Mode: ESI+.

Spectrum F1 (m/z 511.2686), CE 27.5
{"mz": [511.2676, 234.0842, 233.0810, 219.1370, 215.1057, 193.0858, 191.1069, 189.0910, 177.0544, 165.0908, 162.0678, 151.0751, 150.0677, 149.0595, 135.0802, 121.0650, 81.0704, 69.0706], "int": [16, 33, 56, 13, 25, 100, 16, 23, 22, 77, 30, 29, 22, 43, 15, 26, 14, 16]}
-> Ion formula probably C30H39O7+.
Fragment ions: 511.2676 precursor; 233.0810 C13H13O4+; 193.0858 C11H13O3+; 191.1069 C12H15O2+; 189.0910 C12H13O2+; 177.0544 C10H9O3+; 165.0908 C10H13O2+; 162.0678 C10H10O2+•; 151.0751 C9H11O2+; 150.0677 C9H10O2+•; 149.0595 C9H9O2+; 135.0802 C9H11O+; 121.0650 C8H9O+; 81.0704 C6H9+; 69.0706 C5H9+

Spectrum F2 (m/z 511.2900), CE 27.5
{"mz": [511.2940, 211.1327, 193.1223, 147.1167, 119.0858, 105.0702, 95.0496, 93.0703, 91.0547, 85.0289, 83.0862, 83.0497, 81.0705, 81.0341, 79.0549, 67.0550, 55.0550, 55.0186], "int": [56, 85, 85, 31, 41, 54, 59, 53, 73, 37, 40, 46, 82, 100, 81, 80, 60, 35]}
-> Tentative formulas, best first: C27H43O9+ (score 0.66, explains 74%). Assuming C27H43O9+: assigned ions: 211.1327 C12H19O3+, 193.1223 C12H17O2+, 147.1167 C11H15+, 119.0858 C9H11+, 105.0702 C8H9+, 95.0496 C6H7O+, 93.0703 C7H9+, 91.0547 C7H7+, 85.0289 C4H5O2+, 83.0862 C6H11+, 83.0497 C5H7O+, 81.0705 C6H9+, 81.0341 C5H5O+, 79.0549 C6H7+, 67.0550 C5H7+, 55.0550 C4H7+, 55.0186 C3H3O+. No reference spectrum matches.

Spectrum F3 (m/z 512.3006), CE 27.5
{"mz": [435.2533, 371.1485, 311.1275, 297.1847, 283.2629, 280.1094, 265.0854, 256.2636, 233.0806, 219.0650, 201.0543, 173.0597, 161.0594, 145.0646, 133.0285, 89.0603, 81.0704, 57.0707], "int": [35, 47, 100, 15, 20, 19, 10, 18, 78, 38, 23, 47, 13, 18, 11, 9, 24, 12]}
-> Ion formula probably C30H42NO6+.
Fragment ions: 435.2533 C28H35O4+; 371.1485 C21H23O6+; 311.1275 C19H19O4+; 297.1847 C20H25O2+; 283.2629 C18H35O2+; 280.1094 C18H16O3+•; 265.0854 C17H13O3+; 256.2636 C16H34NO+; 233.0806 C13H13O4+; 219.0650 C12H11O4+; 201.0543 C12H9O3+; 173.0597 C11H9O2+; 161.0594 C10H9O2+; 145.0646 C10H9O+; 133.0285 C8H5O2+; 81.0704 C6H9+; 57.0707 C4H9+

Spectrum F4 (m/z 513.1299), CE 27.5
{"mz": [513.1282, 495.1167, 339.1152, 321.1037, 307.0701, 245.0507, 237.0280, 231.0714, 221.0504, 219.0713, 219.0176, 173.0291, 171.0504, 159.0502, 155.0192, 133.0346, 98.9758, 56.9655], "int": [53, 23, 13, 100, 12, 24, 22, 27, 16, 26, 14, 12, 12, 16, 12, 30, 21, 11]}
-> No confident formula. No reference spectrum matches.

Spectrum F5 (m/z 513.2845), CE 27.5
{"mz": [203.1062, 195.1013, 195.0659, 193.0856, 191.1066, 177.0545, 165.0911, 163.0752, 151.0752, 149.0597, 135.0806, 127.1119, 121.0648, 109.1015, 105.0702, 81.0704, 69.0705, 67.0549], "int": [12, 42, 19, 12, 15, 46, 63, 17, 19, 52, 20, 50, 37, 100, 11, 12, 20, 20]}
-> Ion formula probably C30H41O7+.
Fragment ions: 203.1062 C13H15O2+; 195.1013 C11H15O3+; 195.0659 C10H11O4+; 193.0856 C11H13O3+; 191.1066 C12H15O2+; 177.0545 C10H9O3+; 165.0911 C10H13O2+; 163.0752 C10H11O2+; 151.0752 C9H11O2+; 149.0597 C9H9O2+; 135.0806 C9H11O+; 127.1119 C8H15O+; 121.0648 C8H9O+; 109.1015 C8H13+; 105.0702 C8H9+; 81.0704 C6H9+; 69.0705 C5H9+; 67.0549 C5H7+

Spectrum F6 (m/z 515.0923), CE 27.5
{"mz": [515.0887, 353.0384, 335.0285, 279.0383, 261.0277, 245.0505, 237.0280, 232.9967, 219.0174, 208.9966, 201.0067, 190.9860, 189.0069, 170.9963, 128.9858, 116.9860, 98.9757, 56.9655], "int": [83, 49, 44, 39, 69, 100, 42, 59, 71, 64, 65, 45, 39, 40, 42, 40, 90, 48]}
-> Precursor loses C6H12O6 to 335.0285, C12H20O10 to 190.9860. No confident formula. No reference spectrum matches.

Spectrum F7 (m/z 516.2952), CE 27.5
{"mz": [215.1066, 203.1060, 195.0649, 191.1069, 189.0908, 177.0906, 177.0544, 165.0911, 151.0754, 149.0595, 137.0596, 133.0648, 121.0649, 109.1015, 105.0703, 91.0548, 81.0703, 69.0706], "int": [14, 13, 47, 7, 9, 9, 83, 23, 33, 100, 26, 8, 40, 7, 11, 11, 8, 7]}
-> C29H42NO7+; most likely C29H38O7 as [M+NH4]+. No structure assigned.
Fragment ions: 215.1066 C14H15O2+; 203.1060 C13H15O2+; 195.0649 C10H11O4+; 191.1069 C12H15O2+; 189.0908 C12H13O2+; 177.0906 C11H13O2+; 177.0544 C10H9O3+; 165.0911 C10H13O2+; 151.0754 C9H11O2+; 149.0595 C9H9O2+; 137.0596 C8H9O2+; 133.0648 C9H9O+; 121.0649 C8H9O+; 109.1015 C8H13+; 105.0703 C8H9+; 91.0548 C7H7+; 81.0703 C6H9+; 69.0706 C5H9+

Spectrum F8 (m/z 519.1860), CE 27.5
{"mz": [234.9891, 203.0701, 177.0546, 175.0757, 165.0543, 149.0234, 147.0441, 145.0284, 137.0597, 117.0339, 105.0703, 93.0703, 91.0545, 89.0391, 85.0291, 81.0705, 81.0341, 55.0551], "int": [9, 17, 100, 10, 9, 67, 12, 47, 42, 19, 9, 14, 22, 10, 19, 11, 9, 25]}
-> Ion formula probably C26H31O11+.
Fragment ions: 203.0701 C12H11O3+; 177.0546 C10H9O3+; 175.0757 C11H11O2+; 165.0543 C9H9O3+; 149.0234 C8H5O3+; 147.0441 C9H7O2+; 145.0284 C9H5O2+; 137.0597 C8H9O2+; 117.0339 C8H5O+; 105.0703 C8H9+; 93.0703 C7H9+; 91.0545 C7H7+; 89.0391 C7H5+; 85.0291 C4H5O2+; 81.0705 C6H9+; 81.0341 C5H5O+; 55.0551 C4H7+

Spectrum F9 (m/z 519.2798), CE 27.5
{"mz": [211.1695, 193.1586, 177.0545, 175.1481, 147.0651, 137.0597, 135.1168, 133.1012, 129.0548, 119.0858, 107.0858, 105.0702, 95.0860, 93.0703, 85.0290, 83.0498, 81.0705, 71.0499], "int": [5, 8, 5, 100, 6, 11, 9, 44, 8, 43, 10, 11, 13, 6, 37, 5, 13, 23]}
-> C25H43O11+; most likely C25H42O11 as [M+H]+. No structure assigned.
Fragment ions: 211.1695 C13H23O2+; 193.1586 C13H21O+; 177.0545 C10H9O3+; 175.1481 C13H19+; 147.0651 C6H11O4+; 137.0597 C8H9O2+; 135.1168 C10H15+; 133.1012 C10H13+; 129.0548 C6H9O3+; 119.0858 C9H11+; 107.0858 C8H11+; 105.0702 C8H9+; 95.0860 C7H11+; 93.0703 C7H9+; 85.0290 C4H5O2+; 83.0498 C5H7O+; 81.0705 C6H9+; 71.0499 C4H7O+

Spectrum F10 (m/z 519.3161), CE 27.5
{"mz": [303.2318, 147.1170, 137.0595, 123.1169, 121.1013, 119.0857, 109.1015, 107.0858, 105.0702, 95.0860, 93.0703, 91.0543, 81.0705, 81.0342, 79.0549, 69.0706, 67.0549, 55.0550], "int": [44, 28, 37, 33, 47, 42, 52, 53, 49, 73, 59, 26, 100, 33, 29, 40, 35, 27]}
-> Tentative formulas, best first: C26H47O10+ (score 0.59, explains 73%). The first would be C26H46O10 as [M+H]+. Assuming C26H47O10+: fragment formulas: 147.1170 C11H15+, 137.0595 C8H9O2+, 123.1169 C9H15+, 121.1013 C9H13+, 119.0857 C9H11+, 109.1015 C8H13+, 107.0858 C8H11+, 105.0702 C8H9+, 95.0860 C7H11+, 93.0703 C7H9+, 91.0543 C7H7+, 81.0705 C6H9+, 81.0342 C5H5O+, 79.0549 C6H7+, 69.0706 C5H9+, 67.0549 C5H7+, 55.0550 C4H7+. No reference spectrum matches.

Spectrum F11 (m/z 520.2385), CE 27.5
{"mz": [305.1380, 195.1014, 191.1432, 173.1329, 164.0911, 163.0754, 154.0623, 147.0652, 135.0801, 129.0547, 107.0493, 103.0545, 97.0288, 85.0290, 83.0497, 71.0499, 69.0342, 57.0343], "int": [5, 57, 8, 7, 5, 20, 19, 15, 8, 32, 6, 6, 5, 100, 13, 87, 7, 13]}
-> [M+NH4]+ of C23H34O12; a weak lead is C=CCc1cc(OC)c(OC2OC(COC3OC(C)C(O)C(O)C3O)C(O)C(O)C2O)c(OC)c1 or something close to it. Likely class: Organooxygen compounds.
Fragment ions: 195.1014 C11H15O3+; 191.1432 C13H19O+; 173.1329 C13H17+; 164.0911 C6H14NO4+; 163.0754 C10H11O2+; 154.0623 C8H10O3+•; 147.0652 C6H11O4+; 135.0801 C9H11O+; 129.0547 C6H9O3+; 107.0493 C7H7O+; 103.0545 C8H7+; 97.0288 C5H5O2+; 85.0290 C4H5O2+; 83.0497 C5H7O+; 71.0499 C4H7O+; 69.0342 C4H5O+; 57.0343 C3H5O+
Candidates for C23H34O12 [M+NH4]+, with the chance of each: C=CCc1cc(OC)c(OC2OC(COC3OC(C)C(O)C(O)C3O)C(O)C(O)C2O)c(OC)c1 0.38; other 0.62

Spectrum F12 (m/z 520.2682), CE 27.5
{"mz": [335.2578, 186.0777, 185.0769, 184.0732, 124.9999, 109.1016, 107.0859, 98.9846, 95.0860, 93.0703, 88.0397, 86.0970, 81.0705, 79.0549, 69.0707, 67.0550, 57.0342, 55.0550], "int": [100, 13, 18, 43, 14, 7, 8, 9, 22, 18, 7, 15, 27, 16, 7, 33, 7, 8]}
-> Tentatively the lipid LPS 18:3 (C24H42NO9P, [M+H]+).
Fragment ions: 335.2578 C21H35O3+; 184.0732 C5H15NO4P+; 124.9999 C2H6O4P+; 109.1016 C8H13+; 107.0859 C8H11+; 98.9846 H4O4P+; 95.0860 C7H11+; 93.0703 C7H9+; 88.0397 C3H6NO2+; 86.0970 C5H12N+; 81.0705 C6H9+; 79.0549 C6H7+; 69.0707 C5H9+; 67.0550 C5H7+; 57.0342 C3H5O+; 55.0550 C4H7+

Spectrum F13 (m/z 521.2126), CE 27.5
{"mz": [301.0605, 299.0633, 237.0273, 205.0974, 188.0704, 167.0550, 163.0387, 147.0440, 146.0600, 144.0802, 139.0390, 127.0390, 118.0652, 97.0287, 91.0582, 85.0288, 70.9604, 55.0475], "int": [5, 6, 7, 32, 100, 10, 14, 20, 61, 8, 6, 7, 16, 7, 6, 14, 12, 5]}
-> Fragments with one fitting formula: 139.0390 C7H7O3+, 127.0390 C6H7O3+, 118.0652 C8H8N+, 97.0287 C5H5O2+, 85.0288 C4H5O2+. Tentative formulas, best first: C25H33N2O10+ (score 0.46, explains 79%). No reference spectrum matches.

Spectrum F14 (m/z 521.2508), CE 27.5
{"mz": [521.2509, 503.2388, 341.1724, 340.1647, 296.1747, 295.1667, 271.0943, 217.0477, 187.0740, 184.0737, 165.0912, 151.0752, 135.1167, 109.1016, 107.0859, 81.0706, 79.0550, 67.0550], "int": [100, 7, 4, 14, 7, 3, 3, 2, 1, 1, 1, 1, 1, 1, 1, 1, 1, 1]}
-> Fragments with one fitting formula: 165.0912 C10H13O2+, 135.1167 C10H15+, 109.1016 C8H13+, 107.0859 C8H11+. No confident formula. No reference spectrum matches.

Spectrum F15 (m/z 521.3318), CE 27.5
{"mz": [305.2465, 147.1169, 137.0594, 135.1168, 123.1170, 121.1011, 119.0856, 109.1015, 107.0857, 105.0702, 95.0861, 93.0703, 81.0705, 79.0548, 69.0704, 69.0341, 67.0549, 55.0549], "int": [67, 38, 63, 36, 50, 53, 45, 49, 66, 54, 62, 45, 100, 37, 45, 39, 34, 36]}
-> C26H49O10+; most likely C26H48O10 as [M+H]+. No structure assigned.
Fragment ions: 147.1169 C11H15+; 137.0594 C8H9O2+; 135.1168 C10H15+; 123.1170 C9H15+; 121.1011 C9H13+; 119.0856 C9H11+; 109.1015 C8H13+; 107.0857 C8H11+; 105.0702 C8H9+; 95.0861 C7H11+; 93.0703 C7H9+; 81.0705 C6H9+; 79.0548 C6H7+; 69.0704 C5H9+; 69.0341 C4H5O+; 67.0549 C5H7+; 55.0549 C4H7+

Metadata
Source given for the study: Cinnamomum camphora
Instrument: Q Exactive
Dataset: Reference metabolome of Cinnamomum camphora, several tissues, redundant spectra removed
